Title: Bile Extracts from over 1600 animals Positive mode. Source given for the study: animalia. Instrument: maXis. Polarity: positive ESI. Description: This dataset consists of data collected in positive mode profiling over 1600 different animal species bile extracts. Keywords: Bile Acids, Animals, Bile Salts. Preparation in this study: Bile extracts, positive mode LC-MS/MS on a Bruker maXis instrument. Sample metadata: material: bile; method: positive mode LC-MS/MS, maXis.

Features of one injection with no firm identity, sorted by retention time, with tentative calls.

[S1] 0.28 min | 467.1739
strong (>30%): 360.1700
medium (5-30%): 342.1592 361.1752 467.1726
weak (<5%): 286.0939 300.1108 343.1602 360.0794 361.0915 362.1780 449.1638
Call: Likely formula C21H27FN4O5S ([M+H]+, ion C21H28FN4O5S+). Confidence 0.75.
Annotated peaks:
342.1592: C19H21FN3O2+
360.1700: C19H23FN3O3+
467.1726: C21H28FN4O5S+ (precursor)
Structure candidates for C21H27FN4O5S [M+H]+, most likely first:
0.17 CCN1CCN(c2cc3c(cc2F)c(=O)c(C(=O)NCCS(=O)(=O)O)cn3C2CC2)CC1 (in silico)
0.83 something else

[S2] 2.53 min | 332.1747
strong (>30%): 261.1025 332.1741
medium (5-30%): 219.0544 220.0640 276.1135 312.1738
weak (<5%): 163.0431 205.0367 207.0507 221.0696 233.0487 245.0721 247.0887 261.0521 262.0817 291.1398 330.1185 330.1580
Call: Best ion formula, uncertain: C18H23FN3O2+. Confidence 0.56.
Annotated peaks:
220.0640: C11H9FN2O2+•
245.0721: C13H10FN2O2+
247.0887: C13H12FN2O2+
261.1025: C14H14FN2O2+
276.1135: C14H15FN3O2+
332.1741: C18H23FN3O2+ (precursor)
Structure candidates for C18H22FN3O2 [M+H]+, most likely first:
0.06 CCN1CCN(c2cc3c(c(O)c2F)c(=O)ccn3C2CC2)CC1 (in silico)
0.04 COc1c(N2CCNC(C)C2)c(F)cc2c(=O)ccn(C3CC3)c12 (in silico)
0.90 something else

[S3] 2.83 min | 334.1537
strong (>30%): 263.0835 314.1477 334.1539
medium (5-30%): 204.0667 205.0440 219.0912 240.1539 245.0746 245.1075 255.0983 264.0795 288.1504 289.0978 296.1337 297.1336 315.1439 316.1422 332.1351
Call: Likely formula C17H20FN3O3 ([M+H]+, ion C17H21FN3O3+). Likely class: Quinolines and derivatives. Confidence 0.89.
Annotated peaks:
204.0667: C11H10NO3+
255.0983: C14H13N3O2+•
263.0835: C13H12FN2O3+
264.0795: C12H11FN3O3+
288.1504: C16H19FN3O+
289.0978: C15H14FN2O3+
314.1477: C17H20N3O3+
334.1539: C17H21FN3O3+ (precursor)
Structure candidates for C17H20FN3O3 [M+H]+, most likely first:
0.30 CCNCCNc1cc2c(cc1F)c(=O)c(C(=O)O)cn2C1CC1
0.10 Pefloxacin, CCn1cc(C(=O)O)c(=O)c2cc(F)c(N3CCN(C)CC3)cc21
0.60 something else

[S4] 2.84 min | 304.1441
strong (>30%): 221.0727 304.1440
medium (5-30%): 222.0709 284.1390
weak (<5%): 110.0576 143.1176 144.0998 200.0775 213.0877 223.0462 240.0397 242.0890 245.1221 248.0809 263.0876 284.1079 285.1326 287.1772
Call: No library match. No formula scored well. Precursor loses HF to 284.1390, C4H8 to 248.0809.

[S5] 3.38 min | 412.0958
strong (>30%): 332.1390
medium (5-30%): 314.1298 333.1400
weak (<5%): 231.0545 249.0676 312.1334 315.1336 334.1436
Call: [M+H]+ of C17H18FN3O6S, probably sulfociprofloxacin, O=C(O)c1cn(C2CC2)c2cc(N3CCN(S(=O)(=O)O)CC3)c(F)cc2c1=O. Confidence 0.77.
Annotated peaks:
314.1298: C17H17FN3O2+
332.1390: C17H19FN3O3+ (*N1CCN(c2cc3c(cc2F)c(=O)c(C(=O)O)cn3C2CC2)CC1)
Structure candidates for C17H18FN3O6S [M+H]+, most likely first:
0.77 sulfociprofloxacin, O=C(O)c1cn(C2CC2)c2cc(N3CCN(S(=O)(=O)O)CC3)c(F)cc2c1=O
0.23 something else

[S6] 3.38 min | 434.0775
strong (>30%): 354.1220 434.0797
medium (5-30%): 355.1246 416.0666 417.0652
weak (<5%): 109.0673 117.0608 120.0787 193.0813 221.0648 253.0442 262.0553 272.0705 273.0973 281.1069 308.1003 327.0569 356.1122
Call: [M+Na]+ of C17H18FN3O6S, probably sulfociprofloxacin, O=C(O)c1cn(C2CC2)c2cc(N3CCN(S(=O)(=O)O)CC3)c(F)cc2c1=O. Another ion of the same compound would help confirm this. Confidence 0.72.
Annotated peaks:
120.0787: C6H11NNa+
221.0648: C9H14FO3S+
262.0553: C10H13FNO4S+
354.1220: C17H18FN3NaO3+
356.1122: C17H18FN2NaO4+•
416.0666: C17H16FN3NaO5S+
434.0797: C17H18FN3NaO6S+ (precursor)

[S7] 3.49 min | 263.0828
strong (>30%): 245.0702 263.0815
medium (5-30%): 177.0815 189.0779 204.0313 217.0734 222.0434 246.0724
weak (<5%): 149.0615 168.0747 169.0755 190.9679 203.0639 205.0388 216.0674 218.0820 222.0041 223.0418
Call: Likely formula C13H11FN2O3 ([M+H]+, ion C13H12FN2O3+). Likely class: Quinolines and derivatives. Confidence 0.82.
Annotated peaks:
169.0755: C11H9N2+
177.0815: C10H10FN2+
204.0313: C10H5FN2O2+•
217.0734: C12H11NO3+•
218.0820: C12H12NO3+
222.0434: C10H7FN2O3+•
245.0702: C13H10FN2O2+
263.0815: C13H12FN2O3+ (precursor)
Structure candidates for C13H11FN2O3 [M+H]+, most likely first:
0.41 Nc1cc2c(cc1F)c(=O)c(C(=O)O)cn2C1CC1
0.03 Nc1c(F)ccc2c1c(=O)c(C(=O)O)cn2C1CC1
0.56 something else

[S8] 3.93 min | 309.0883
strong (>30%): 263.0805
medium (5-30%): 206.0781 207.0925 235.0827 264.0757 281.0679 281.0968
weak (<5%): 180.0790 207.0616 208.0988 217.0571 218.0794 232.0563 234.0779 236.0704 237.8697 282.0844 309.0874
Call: Tentatively Flazin, O=C(O)c1cc2c([nH]c3ccccc32)c(-c2ccc(CO)o2)n1 (C17H12N2O4, [M+H]+). This scan alone may not settle the call. Confidence 0.57.
Annotated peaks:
207.0925: C14H11N2+
263.0805: C16H11N2O2+
309.0874: C17H13N2O4+ (precursor)
Structure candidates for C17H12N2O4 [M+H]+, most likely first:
0.57 Flazin, O=C(O)c1cc2c([nH]c3ccccc32)c(-c2ccc(CO)o2)n1
0.43 something else

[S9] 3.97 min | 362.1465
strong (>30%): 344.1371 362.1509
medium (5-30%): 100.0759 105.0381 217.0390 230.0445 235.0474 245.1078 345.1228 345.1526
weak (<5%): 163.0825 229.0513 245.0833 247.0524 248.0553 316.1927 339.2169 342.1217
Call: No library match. Formula candidates: C19H21N3NaO3+ (66% of fragment height). Precursor loses NH3 to 345.1228, H2O to 344.1371.

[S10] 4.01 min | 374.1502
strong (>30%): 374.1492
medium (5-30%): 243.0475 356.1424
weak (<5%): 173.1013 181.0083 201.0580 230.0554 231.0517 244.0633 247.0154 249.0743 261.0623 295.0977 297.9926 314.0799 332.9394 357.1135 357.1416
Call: Best ion formula, uncertain: C19H21FN3O4+. Likely class: Quinolines and derivatives. Confidence 0.59.
Annotated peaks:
231.0517: C12H9NO4+•
249.0743: C11H11N3O4+•
295.0977: C18H15O4+
314.0799: C17H13FNO4+
356.1424: C19H19FN3O3+
374.1492: C19H21FN3O4+ (precursor)
Structure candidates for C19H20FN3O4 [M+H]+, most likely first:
0.40 N-acetylciprofloxacin, CC(=O)N1CCN(c2cc3c(cc2F)c(=O)c(C(=O)O)cn3C2CC2)CC1
0.60 something else

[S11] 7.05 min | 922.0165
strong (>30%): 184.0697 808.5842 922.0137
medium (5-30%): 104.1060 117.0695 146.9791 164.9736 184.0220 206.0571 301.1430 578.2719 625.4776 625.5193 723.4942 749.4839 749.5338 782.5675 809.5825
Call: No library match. No formula scored well. Small ions: 117.0695 C9H9+, 104.1060 C5H14NO+.

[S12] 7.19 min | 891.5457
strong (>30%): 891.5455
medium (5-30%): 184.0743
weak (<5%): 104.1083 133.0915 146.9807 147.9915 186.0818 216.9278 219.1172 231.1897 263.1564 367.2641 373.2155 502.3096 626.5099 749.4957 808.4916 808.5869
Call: Best ion formula, uncertain: C48H80N2O11P+. Confidence 0.66.
Annotated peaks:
146.9807: C3HNO6+•
219.1172: C17H15+
367.2641: C25H35O2+
808.4916: C47H71NO8P+
891.5455: C48H80N2O11P+ (precursor)

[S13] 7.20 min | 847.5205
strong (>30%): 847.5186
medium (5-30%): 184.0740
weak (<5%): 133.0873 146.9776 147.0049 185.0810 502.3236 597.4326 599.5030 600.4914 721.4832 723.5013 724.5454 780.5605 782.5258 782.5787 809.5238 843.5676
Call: Probably PS 40:9, C46H72NO10P, as [M+NH4]+. Confidence 0.72.
Annotated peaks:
147.0049: CH8O6P+
184.0740: C5H15NO4P+
185.0810: C9H13O4+
847.5186: C46H76N2O10P+ (precursor)

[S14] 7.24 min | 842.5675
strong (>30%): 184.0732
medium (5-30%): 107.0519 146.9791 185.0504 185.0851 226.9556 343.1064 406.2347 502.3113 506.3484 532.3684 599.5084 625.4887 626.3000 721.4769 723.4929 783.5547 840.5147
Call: Best ion formula, uncertain: C49H81NO8P+.
Annotated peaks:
184.0732: C5H15NO4P+
343.1064: C19H20O4P+
502.3113: C29H45NO4P+
721.4769: C41H70O8P+
783.5547: C47H78NO6P+•

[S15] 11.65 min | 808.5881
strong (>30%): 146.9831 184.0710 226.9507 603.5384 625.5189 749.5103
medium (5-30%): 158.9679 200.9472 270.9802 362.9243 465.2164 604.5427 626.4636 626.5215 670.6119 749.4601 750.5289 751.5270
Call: A weak lead: PC O-38:6;O, C46H82NO8P, [M+H]+. This scan alone may not settle the call. Confidence 0.69.
Annotated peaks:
146.9831: C4H4O4P+
158.9679: CH4O7P+
670.6119: C44H80NO3+
749.5103: C43H74O8P+
751.5270: C43H76O8P+
